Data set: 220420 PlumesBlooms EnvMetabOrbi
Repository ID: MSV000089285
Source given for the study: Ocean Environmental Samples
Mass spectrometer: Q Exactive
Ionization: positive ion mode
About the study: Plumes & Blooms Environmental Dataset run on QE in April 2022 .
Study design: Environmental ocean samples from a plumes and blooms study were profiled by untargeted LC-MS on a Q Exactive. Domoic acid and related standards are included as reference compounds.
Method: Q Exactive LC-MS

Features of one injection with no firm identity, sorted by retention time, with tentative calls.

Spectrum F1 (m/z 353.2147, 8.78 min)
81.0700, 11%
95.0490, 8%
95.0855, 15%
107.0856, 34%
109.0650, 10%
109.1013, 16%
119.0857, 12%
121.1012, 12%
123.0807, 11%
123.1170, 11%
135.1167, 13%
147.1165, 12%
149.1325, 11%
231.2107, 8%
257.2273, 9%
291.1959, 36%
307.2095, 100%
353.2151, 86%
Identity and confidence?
Mass differences fit CH2O2 to 307.2095. Ranked ion formulas (unconfirmed): C20H33O3S+, score 0.76. Assuming C20H33O3S+: assigned ions: 307.2095 C19H31OS+, 291.1959 C18H27O3+, 257.2273 C19H29+, 231.2107 C17H27+, 149.1325 C11H17+, 147.1165 C11H15+, 135.1167 C10H15+, 123.1170 C9H15+, 123.0807 C8H11O+, 121.1012 C9H13+, 119.0857 C9H11+, 109.1013 C8H13+, 109.0650 C7H9O+, 107.0856 C8H11+, 95.0855 C7H11+, 95.0490 C6H7O+, 81.0700 C6H9+.

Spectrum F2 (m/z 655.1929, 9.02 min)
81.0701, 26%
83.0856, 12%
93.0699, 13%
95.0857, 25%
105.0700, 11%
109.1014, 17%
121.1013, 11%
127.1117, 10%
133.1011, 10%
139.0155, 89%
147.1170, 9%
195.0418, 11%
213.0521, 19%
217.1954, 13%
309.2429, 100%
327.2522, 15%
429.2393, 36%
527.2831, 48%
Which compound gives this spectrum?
By mass alone: 147.1170 C11H15+, 133.1011 C10H13+, 127.1117 C8H15O+, 121.1013 C9H13+, 109.1014 C8H13+, 105.0700 C8H9+, 95.0857 C7H11+, 93.0699 C7H9+, 83.0856 C6H11+, 81.0701 C6H9+.

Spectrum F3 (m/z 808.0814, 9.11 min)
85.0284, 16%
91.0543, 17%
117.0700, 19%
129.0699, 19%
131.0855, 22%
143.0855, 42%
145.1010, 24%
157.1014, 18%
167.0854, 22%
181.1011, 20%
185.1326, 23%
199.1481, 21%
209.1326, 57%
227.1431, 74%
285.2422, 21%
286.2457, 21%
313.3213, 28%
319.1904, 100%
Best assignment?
By mass alone: 157.1014 C12H13+, 145.1010 C11H13+, 143.0855 C11H11+, 131.0855 C10H11+, 129.0699 C10H9+, 117.0700 C9H9+, 91.0543 C7H7+, 85.0284 C4H5O2+. Possible markers: 91.0543 (benzyl or tropylium).
